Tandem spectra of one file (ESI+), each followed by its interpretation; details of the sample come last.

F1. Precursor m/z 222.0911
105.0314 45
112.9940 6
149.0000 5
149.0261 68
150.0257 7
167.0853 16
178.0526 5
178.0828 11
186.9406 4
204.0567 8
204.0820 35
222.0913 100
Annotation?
Assigned ions: 204.0820 C15H10N+, 167.0853 C13H11+. Ion formula probably C15H12NO+. Estimated probability 0.71. Retention time: 4 s.
Structure candidates for C15H11NO [M+H]+, most likely first: 23% N-(2-ethynylphenyl)benzamide, C#Cc1ccccc1NC(=O)c1ccccc1 | 6% 2,5-Diphenyloxazole, c1ccc(-c2cnc(-c3ccccc3)o2)cc1 | 71% other

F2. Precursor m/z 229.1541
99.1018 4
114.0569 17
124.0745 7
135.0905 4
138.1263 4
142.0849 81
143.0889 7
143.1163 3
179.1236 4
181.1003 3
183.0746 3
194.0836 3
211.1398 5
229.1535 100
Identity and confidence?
Tentatively Tmap, CC(C(=O)N1CCCC1C(=O)[O-])[N+](C)(C)C (C11H21N2O3, [M]+). A better scan would help confirm this. Estimated probability 0.63. Retention time: 24 s.
Structure candidates for C11H20N2O3 [M]+, most likely first: 63% Tmap, CC(C(=O)N1CCCC1C(=O)[O-])[N+](C)(C)C | 37% other

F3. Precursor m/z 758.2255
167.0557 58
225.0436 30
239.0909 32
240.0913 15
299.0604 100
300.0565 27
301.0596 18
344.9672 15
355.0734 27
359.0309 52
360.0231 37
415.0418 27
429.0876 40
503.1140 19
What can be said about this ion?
Main product ions: 299.0604 C9H15O11+, 167.0557 C5H11O6+. Ion formula probably C36H40NO17+. Estimated probability 0.52. Retention time: 42 s.

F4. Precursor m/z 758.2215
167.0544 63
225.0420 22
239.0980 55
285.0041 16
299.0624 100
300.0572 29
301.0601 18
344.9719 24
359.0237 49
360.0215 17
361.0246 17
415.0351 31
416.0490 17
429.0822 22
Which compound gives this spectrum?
Reads as siloxane background ion. Estimated probability 0.95. Retention time: 75 s.

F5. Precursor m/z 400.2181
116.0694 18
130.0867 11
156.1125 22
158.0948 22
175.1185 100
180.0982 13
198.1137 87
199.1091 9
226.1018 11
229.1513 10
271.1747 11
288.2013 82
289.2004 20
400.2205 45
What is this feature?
Neutral losses: C5H7NO3 to 271.1747. Low-mass fragments fit 116.0694 C5H10NO2+. Retention time: 184 s.

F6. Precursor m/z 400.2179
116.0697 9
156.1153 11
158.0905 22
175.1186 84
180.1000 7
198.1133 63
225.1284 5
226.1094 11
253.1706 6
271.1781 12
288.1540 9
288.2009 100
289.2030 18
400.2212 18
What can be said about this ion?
Neutral losses: C5H7NO3 to 271.1781. Low-mass fragments fit 116.0697 C5H10NO2+. Retention time: 186 s.

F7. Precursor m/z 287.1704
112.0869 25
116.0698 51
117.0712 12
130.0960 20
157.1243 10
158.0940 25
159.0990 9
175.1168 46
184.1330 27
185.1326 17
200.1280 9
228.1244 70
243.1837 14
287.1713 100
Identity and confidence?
Main product ions: 228.1244 C11H18NO4+, 200.1280 C10H18NO3+, 184.1330 C10H18NO2+, 130.0960 C5H12N3O+, 116.0698 C5H10NO2+, 112.0869 C5H10N3+. Ion C12H23N4O4+, likely [M+H]+ of C12H22N4O4; structure open. Likely class: Carboxylic acids and derivatives. Estimated probability 0.80. Retention time: 218 s.

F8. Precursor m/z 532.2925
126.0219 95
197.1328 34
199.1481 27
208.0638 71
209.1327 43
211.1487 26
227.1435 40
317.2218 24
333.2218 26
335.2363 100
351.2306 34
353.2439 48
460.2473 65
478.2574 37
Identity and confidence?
Main product ions: 335.2363 C24H31O+, 126.0219 C2H8NO3S+. Ion C26H46NO8S+, likely [M+H]+ of C26H45NO8S; structure open. Likely class: Steroids and steroid derivatives. Estimated probability 0.79. Retention time: 219 s.
Structure candidates for C26H45NO8S [M+H]+, most likely first: 23% CC(CCC(=O)NCCS(=O)(=O)O)C1CCC2C3C(O)CC4C(O)C(O)CCC4(C)C3CC(O)C12C | 12% CC(CCC(=O)NCCS(=O)(=O)O)C1CCC2(O)C3C(O)CC4CC(O)CC(O)C4(C)C3CCC12C | 65% other

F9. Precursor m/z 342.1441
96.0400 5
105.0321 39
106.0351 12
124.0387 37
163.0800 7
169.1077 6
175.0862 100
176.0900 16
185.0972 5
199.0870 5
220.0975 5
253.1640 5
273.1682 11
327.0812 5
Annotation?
Ion formula probably C18H20N3O4+. Estimated probability 0.55. Retention time: 221 s.

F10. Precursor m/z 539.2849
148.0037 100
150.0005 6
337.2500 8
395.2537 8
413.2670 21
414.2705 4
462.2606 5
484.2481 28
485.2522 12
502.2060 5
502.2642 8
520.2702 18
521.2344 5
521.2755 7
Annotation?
Tentatively Taurocholic acid, CC(CCC(=O)NCCS(=O)(=O)O)C1CCC2C3C(O)CC4CC(O)CCC4(C)C3CC(O)C12C or a related isomer (C26H45NO7S, [M+Na]+). What was isolated is the M+1 isotope of that ion. Estimated probability 0.59. Retention time: 254 s.

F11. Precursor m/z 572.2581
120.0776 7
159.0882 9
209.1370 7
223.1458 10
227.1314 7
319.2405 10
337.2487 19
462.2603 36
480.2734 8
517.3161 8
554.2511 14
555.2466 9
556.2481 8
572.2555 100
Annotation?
Ion formula probably C29H38N3O9+. This ion alone may not settle the call. Estimated probability 0.51. Retention time: 255 s.

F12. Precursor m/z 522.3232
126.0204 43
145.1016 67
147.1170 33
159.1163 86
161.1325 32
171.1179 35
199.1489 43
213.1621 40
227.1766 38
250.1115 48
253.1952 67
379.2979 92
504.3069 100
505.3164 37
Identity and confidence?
Fragment formulas: 379.2979 C27H39O+, 253.1952 C19H25+, 250.1115 C10H20NO4S+, 199.1489 C15H19+, 159.1163 C12H15+, 145.1016 C11H13+. Ion C29H48NO5S+, likely [M+H-2H2O]+ of C29H51NO7S; structure open. Likely class: Steroids and steroid derivatives. Estimated probability 0.87. Retention time: 293 s.
Structure candidates for C29H51NO7S [M+H-2H2O]+, most likely first: 45% CC(CCCC(C)C1CCC2C3C(O)CC4CC(O)CCC4(C)C3CC(O)C12C)C(=O)NCCS(=O)(=O)O | 55% other

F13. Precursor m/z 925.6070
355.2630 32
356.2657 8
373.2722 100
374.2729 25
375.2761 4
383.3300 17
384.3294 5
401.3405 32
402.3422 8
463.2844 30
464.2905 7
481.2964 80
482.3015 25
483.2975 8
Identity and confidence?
Ion formula probably C44H92N2NaO12P2+. This ion alone may not settle the call. Estimated probability 0.64. Retention time: 319 s.

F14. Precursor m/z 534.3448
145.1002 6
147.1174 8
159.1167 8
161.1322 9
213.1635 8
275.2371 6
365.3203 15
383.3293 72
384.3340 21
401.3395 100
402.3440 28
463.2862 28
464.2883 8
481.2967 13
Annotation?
Fragments: 481.2967 C27H45O5S+, 463.2862 C27H43O4S+, 365.3203 C24H45S+. Ion C27H52NO7S+, likely [M+NH4]+ of C27H48O7S; structure open. Retention time: 321 s.

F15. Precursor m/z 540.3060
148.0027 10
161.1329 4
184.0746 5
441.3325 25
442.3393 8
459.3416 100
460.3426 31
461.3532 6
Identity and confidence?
Ion formula probably C27H48NaO7S+. What was isolated is the M+1 isotope of that ion. Estimated probability 0.67. Retention time: 331 s.

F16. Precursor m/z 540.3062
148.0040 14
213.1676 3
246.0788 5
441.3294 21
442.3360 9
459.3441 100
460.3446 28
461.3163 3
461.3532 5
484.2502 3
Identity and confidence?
Ion formula probably C27H48NaO7S+. What was isolated is the M+1 isotope of that ion. Estimated probability 0.79. Retention time: 332 s.

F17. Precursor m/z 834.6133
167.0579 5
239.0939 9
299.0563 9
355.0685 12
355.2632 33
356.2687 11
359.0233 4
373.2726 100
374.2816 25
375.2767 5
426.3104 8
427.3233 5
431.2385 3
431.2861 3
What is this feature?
Tentatively cholic acid, CC(CCC(=O)O)C1CCC2C3C(O)CC4CC(O)CCC4(C)C3CC(O)C12C or a related isomer (C24H40O5, [2M+NH4]+). This ion alone may not settle the call. Estimated probability 0.64. Retention time: 332 s.

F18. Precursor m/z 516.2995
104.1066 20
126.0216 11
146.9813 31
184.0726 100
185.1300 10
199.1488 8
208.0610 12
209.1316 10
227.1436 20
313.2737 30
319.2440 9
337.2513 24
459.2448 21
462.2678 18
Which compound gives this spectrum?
Neutral losses: 3 H2O to 462.2678. Low-mass fragments fit 104.1066 C5H14NO+. Retention time: 347 s.

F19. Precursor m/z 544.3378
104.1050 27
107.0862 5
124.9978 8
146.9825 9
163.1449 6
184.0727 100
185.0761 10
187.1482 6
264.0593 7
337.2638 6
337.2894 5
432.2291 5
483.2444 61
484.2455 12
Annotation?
Ion C28H51NO7P+, likely [M+H]+ of C28H50NO7P; structure open. Estimated probability 0.79. Retention time: 347 s.

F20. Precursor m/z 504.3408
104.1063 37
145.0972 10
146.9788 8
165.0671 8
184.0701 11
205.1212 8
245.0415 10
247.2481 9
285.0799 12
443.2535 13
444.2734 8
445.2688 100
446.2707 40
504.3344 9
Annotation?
Peaks explained: 445.2688 C21H43NaO6P+, 104.1063 C5H14NO+. Tentatively the lipid LPC O-16:0 (C24H52NO6P, [M+Na]+). Estimated probability 0.59. Retention time: 363 s.

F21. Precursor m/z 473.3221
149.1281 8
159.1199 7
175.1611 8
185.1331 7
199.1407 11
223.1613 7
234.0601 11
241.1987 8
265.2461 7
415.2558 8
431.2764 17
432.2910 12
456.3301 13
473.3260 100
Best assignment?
Ion formula probably C27H46NaO5+. A better scan would help confirm this. Retention time: 370 s.

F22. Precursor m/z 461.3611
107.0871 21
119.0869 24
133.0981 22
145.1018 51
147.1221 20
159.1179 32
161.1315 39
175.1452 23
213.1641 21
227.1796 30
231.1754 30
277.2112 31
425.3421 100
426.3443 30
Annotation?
Ion formula probably C29H49O4+. Estimated probability 0.90. Retention time: 376 s.

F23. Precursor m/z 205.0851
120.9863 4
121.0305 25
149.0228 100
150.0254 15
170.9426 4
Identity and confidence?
The ion is C12H13O3+. A better scan would help confirm this. Estimated probability 0.96. Retention time: 378 s.

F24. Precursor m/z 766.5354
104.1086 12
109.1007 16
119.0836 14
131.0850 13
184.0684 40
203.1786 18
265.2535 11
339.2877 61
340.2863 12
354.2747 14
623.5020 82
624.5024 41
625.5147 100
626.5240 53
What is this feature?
Fragment formulas: 626.5240 C37H73NO4P+, 339.2877 C21H39O3+, 203.1786 C15H23+. The ion is C43H77NO8P+. Likely class: Glycerophospholipids. Estimated probability 0.99. Retention time: 392 s.

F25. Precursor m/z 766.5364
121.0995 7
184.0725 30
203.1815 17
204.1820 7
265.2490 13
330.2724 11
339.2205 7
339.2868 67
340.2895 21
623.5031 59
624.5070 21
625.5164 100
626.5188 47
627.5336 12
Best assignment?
Fragments: 339.2868 C21H39O3+, 184.0725 C5H15NO4P+. The ion is C43H77NO8P+. Estimated probability 0.99. Retention time: 400 s.

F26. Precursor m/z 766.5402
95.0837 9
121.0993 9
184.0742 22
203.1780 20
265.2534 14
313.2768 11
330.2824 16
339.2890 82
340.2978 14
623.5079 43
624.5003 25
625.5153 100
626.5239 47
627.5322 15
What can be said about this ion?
Main product ions: 627.5322 C41H71O4+, 626.5239 C37H73NO4P+, 339.2890 C21H39O3+, 203.1780 C15H23+. The ion is C43H77NO8P+. Likely class: Glycerophospholipids. Estimated probability 0.99. Retention time: 402 s.

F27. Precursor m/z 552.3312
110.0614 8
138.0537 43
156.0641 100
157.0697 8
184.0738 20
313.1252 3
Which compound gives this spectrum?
Ion formula probably C26H51NO9P+. A better scan would help confirm this. Estimated probability 0.67. Retention time: 406 s.

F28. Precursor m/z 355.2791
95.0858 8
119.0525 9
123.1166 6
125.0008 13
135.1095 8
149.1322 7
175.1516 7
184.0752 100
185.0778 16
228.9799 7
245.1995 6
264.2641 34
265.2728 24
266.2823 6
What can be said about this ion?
Low-mass fragments fit 149.1322 C11H17+, 123.1166 C9H15+, 95.0858 C7H11+. Retention time: 407 s.

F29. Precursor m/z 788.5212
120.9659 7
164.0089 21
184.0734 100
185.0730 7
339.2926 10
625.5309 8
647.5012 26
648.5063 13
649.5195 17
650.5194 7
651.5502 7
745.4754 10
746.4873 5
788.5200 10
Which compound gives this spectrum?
Ion formula probably C43H76NNaO8P+. Estimated probability 0.59. Retention time: 438 s.

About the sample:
Source given for the study: animalia
MS platform: maXis
Preparation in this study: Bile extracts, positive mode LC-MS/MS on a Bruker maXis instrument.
Method: positive mode LC-MS/MS, maXis
Material: bile
Study: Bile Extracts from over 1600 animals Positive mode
